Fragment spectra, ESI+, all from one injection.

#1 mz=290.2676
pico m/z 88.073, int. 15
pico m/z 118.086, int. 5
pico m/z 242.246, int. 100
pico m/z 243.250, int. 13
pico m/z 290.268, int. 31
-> C16H36NO3+; most likely C16H35NO3 as [M+H]+. No structure assigned. (p = 0.81). RT = 5.2 min.
Peak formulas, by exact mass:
  118.086 C5H12NO2+
  242.246 C15H32NO+
  290.268 precursor
Possible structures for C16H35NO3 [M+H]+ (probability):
  N,N-bis(2-hydroxyethyl)dodecan-1-amine oxide, CCCCCCCCCCCC[N+]([O-])(CCO)CCO: 0.46
  none of these: 0.54

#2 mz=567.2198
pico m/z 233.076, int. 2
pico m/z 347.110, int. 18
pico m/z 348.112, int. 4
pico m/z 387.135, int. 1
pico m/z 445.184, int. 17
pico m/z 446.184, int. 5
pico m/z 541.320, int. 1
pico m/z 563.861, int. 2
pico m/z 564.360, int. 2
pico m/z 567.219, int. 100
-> C29H36NaO10+; most likely C29H36O10 as [M+Na]+. No structure assigned. (p = 0.81). RT = 6.8 min.
Peak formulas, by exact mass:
  233.076 C11H14NaO4+
  567.219 precursor

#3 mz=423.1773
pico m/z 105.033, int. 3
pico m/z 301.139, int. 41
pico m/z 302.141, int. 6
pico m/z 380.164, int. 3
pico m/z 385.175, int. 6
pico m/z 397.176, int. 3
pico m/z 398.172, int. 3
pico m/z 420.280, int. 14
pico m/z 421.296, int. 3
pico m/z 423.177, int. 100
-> C23H28NaO6+; most likely C23H28O6 as [M+Na]+. No structure assigned. (p = 0.86). RT = 7.0 min.
Peak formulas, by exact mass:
  301.139 C16H22NaO4+
  423.177 precursor
Possible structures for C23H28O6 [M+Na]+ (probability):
  2-[2-(2-benzoyloxypropoxy)propoxy]propyl benzoate, CC(COC(=O)c1ccccc1)OCC(C)OCC(C)OC(=O)c1ccccc1: 0.27
  [1-benzoyloxy-1-hydroxy-2-(1-hydroxypropyl)hexyl] benzoate, CCCCC(C(O)CC)C(O)(OC(=O)c1ccccc1)OC(=O)c1ccccc1: 0.05
  (1-benzoyloxy-4-ethyl-3,5-dihydroxyheptyl) benzoate, CCC(O)C(CC)C(O)CC(OC(=O)c1ccccc1)OC(=O)c1ccccc1: 0.05
  3-[3-(3-benzoyloxypropoxy)propoxy]propyl benzoate, O=C(OCCCOCCCOCCCOC(=O)c1ccccc1)c1ccccc1: 0.05
  (1-benzoyloxy-3,5-dihydroxy-2,4-dimethylheptyl) benzoate, CCC(O)C(C)C(O)C(C)C(OC(=O)c1ccccc1)OC(=O)c1ccccc1: 0.04
  none of these: 0.54

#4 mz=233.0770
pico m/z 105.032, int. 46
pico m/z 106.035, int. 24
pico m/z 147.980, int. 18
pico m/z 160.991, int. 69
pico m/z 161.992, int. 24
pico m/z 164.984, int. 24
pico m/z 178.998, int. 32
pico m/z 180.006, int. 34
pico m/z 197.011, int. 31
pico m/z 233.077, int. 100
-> Ion formula C11H14NaO4+; adduct and structure open. Much of the strong signal is not assigned to this ion. RT = 3.8 min

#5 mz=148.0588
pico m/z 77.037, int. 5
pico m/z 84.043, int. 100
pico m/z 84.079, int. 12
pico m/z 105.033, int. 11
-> [M+H]+ of C5H9NO4; best candidate, uncertain: glutamic acid, NC(CCC(=O)O)C(=O)O. This scan alone may not settle the call. (p = 0.58). RT = 0.3 min.
Peak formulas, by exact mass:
  84.043 C4H6NO+
Possible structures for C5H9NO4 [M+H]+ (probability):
  glutamic acid, NC(CCC(=O)O)C(=O)O: 0.58
  5-Hydroxy-4-oxo-norvaline, NC(CC(=O)CO)C(=O)O: 0.04
  2-amino-3-(3-hydroxyoxiran-2-yl)propanoic acid, NC(CC1OC1O)C(=O)O: 0.03
  none of these: 0.35

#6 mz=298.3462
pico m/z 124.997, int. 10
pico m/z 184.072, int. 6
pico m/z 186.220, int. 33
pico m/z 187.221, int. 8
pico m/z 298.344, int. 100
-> Tentative composition C20H44N+. RT = 6.4 min

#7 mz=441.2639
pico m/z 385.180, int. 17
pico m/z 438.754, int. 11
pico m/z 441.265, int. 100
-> Tentative composition C20H42O8P+. Another ion of the same compound would help confirm this. RT = 6.9 min

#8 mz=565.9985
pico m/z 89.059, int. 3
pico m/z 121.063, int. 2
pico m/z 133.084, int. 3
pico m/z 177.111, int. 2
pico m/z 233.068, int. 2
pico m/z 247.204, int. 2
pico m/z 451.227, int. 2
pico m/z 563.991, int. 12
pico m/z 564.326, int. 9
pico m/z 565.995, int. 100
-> By mass alone: 89.059 C4H9O2+. RT = 6.7 min

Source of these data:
Species: Homo sapiens
MS platform: maXis
Method: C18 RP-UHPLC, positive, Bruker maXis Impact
Clinical group: pregnant
Treatment: after probiotic supplement
Material: vaginal swab
Dataset: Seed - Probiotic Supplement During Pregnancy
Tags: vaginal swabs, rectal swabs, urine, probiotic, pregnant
